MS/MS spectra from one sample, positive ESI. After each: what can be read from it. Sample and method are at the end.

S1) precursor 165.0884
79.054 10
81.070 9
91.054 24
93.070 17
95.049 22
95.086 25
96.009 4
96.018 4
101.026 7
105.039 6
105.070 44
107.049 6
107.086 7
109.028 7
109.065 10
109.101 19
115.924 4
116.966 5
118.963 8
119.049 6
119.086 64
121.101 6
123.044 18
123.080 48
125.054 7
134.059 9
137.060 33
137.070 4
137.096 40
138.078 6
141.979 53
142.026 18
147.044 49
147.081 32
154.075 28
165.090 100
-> Composition C6H9N6+; not identified further. This ion alone may not settle the call. RT = 4.4 min

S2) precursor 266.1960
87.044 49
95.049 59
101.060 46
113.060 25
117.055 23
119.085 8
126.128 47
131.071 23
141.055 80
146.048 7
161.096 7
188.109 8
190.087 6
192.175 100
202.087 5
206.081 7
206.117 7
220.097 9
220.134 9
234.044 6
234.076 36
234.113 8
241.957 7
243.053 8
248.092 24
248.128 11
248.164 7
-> Unassigned. RT = 4.2 min

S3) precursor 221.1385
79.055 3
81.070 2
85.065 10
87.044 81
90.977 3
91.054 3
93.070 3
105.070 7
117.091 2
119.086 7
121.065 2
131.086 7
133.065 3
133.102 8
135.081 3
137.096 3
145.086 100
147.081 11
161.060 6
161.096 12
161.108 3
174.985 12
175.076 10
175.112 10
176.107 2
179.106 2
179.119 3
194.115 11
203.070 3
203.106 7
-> Likely formula C10H20O5 ([M+H]+, ion C10H21O5+). This scan alone may not settle the call. RT = 4.6 min.
Assigned peaks: 145.086: C7H13O3+ (C3H8O2 lost); 131.086: C10H11+ (H10O5 lost); 119.086: C9H11+ (CH10O5 lost); 105.070: C8H9+ (C2H12O5 lost); 87.044: C4H7O2+ (C6H14O3 lost); 85.065: C5H9O+ (C5H12O4 lost)

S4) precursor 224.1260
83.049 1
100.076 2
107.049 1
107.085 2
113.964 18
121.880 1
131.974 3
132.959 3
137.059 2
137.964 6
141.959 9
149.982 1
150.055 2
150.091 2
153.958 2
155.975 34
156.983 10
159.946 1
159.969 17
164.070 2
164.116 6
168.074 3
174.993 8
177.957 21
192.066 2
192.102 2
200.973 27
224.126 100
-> Composition C10H19NNaO3+; not identified further. This ion alone may not settle the call. Some main peaks are unassigned, so the spectrum may be mixed. RT = 6.0 min

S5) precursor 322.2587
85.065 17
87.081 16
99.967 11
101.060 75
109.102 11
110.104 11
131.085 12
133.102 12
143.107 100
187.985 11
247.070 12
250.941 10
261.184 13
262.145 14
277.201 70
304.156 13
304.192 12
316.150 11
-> Best ion formula, uncertain: C16H36NO5+. RT = 6.5 min.
Assigned peaks: 277.201: C14H29O5+ (C2H7N lost); 143.107: C8H15O2+ (C8H21NO3 lost); 133.102: C10H13+ (C6H23NO5 lost); 131.085: C10H11+ (C6H25NO5 lost); 109.102: C8H13+; 101.060: C5H9O2+; 87.081: C5H11O+; 85.065: C5H9O+

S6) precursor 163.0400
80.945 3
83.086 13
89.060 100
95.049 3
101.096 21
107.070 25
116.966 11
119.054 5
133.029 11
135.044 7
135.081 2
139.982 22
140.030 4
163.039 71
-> Neutral losses: CH2O to 133.029. By mass alone: 89.060 C4H9O2+. Often a marker: 89.060 (polyethylene glycol unit); isomers are possible. RT = 4.9 min

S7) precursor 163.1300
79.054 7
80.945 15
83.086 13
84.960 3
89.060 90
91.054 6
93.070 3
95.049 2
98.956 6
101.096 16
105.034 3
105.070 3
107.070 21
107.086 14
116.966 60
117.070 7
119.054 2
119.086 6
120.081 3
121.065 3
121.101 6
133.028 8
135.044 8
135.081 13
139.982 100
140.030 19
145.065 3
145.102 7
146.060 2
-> By mass alone: 89.060 C4H9O2+. Often a marker: 89.060 (polyethylene glycol unit); isomers are possible. RT = 4.9 min

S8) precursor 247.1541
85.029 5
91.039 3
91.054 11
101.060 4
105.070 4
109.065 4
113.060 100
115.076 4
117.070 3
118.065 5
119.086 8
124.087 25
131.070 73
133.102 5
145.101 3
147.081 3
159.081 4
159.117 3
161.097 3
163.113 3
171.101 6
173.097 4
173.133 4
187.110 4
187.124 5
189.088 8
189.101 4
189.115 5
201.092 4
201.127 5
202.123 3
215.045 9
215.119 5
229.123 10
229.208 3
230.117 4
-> Likely formula C12H22O5 ([M+H]+, ion C12H23O5+). RT = 5.6 min.
Assigned peaks: 171.101: C9H15O3+ (C3H8O2 lost); 133.102: C10H13+ (C2H10O5 lost); 131.070: C6H11O3+ (C6H12O2 lost); 119.086: C9H11+ (C3H12O5 lost); 115.076: C6H11O2+ (C6H12O3 lost); 113.060: C6H9O2+ (C6H14O3 lost); 101.060: C5H9O2+ (C7H14O3 lost); 91.054: C7H7+ (C5H16O5 lost); 85.029: C4H5O2+ (C8H18O3 lost)

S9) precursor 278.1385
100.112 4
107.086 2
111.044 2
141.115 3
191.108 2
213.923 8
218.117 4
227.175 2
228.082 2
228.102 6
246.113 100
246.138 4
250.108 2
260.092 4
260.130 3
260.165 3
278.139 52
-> Likely formula C15H19NO4 ([M+H]+, ion C15H20NO4+). RT = 4.1 min.
Assigned peaks: 278.139: C15H20NO4+ (precursor); 246.113: C14H16NO3+ (CH4O lost); 228.102: C14H14NO2+ (CH6O2 lost)

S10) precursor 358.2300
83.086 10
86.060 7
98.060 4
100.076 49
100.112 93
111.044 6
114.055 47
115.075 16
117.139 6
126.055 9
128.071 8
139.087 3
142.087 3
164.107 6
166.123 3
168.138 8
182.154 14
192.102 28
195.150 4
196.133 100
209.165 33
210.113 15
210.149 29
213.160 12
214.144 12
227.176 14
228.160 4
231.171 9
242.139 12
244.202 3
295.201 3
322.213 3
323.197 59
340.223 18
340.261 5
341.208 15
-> By mass alone: 128.071 C6H10NO2+, 126.055 C6H8NO2+, 117.139 C6H17N2+, 115.075 C6H11O2+, 114.055 C5H8NO2+, 111.044 C6H7O2+, 100.112 C6H14N+, 100.076 C5H10NO+, 86.060 C4H8NO+, 83.086 C6H11+. RT = 3.5 min

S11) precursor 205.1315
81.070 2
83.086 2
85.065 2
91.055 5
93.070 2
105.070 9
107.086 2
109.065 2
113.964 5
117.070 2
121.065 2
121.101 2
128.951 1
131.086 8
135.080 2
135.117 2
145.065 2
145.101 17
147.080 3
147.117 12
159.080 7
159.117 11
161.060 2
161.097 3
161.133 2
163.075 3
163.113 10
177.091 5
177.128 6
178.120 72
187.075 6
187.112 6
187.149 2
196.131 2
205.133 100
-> Best ion formula, uncertain: C10H18N2NaO+. This scan alone may not settle the call. RT = 6.0 min.
Assigned peaks: 205.133: C10H18N2NaO+ (precursor); 178.120: C9H17NNaO+ (HCN lost); 131.086: C10H11+ (H7N2NaO lost); 105.070: C8H9+ (C2H9N2NaO lost); 91.055: C7H7+ (C3H11N2NaO lost)

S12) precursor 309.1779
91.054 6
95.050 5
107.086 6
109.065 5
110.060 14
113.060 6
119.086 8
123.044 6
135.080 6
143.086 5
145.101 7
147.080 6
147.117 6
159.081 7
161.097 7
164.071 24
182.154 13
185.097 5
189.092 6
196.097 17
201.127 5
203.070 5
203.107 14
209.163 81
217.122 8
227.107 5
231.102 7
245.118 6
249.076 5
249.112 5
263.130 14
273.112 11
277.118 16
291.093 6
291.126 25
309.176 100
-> By mass alone: 113.060 C6H9O2+, 110.060 C6H8NO+, 109.065 C7H9O+, 107.086 C8H11+, 95.050 C6H7O+, 91.054 C7H7+. RT = 4.4 min

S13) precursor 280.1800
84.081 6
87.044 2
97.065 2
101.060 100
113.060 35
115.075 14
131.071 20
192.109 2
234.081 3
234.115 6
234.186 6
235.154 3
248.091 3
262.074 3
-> By mass alone: 115.075 C6H11O2+, 101.060 C5H9O2+, 84.081 C5H10N+. RT = 5.0 min

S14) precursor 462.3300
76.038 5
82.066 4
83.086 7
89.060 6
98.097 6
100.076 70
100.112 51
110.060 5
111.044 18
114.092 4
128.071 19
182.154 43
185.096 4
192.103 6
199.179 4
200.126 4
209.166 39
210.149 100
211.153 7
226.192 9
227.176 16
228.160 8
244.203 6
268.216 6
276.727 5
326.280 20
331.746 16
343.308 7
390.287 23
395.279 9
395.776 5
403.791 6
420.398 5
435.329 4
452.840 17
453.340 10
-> By mass alone: 128.071 C6H10NO2+, 111.044 C6H7O2+, 100.112 C6H14N+, 100.076 C5H10NO+, 98.097 C6H12N+, 89.060 C4H9O2+, 83.086 C6H11+. RT = 5.4 min

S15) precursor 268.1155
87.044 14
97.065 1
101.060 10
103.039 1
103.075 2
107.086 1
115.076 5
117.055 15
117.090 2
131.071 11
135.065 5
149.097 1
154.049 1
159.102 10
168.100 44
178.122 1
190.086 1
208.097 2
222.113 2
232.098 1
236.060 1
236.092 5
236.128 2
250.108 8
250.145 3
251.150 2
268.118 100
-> By mass alone: 159.102 C8H15O3+, 135.065 C5H11O4+, 131.071 C6H11O3+, 117.055 C5H9O3+, 115.076 C6H11O2+, 101.060 C5H9O2+, 87.044 C4H7O2+. Ranked ion formulas (unconfirmed): C11H19NNaO5+ (score 0.44, explains 68%). RT = 4.2 min

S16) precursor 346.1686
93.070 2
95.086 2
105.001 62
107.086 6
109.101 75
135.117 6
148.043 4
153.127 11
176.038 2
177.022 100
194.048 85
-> Best ion formula, uncertain: C16H28NO5S+. RT = 4.3 min.
Assigned peaks: 194.048: C6H12NO4S+ (C10H16O lost); 177.022: C6H9O4S+ (C10H19NO lost); 153.127: C10H17O+ (C6H11NO4S lost); 135.117: C10H15+; 109.101: C8H13+; 107.086: C8H11+; 105.001: C3H5O2S+

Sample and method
Species: Pseudo-nitzschia subpacifica
Mass spectrometer: Q-Exactive
Sample: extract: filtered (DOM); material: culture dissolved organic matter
Project: Pseudonitzschia Metabolomes
Accession: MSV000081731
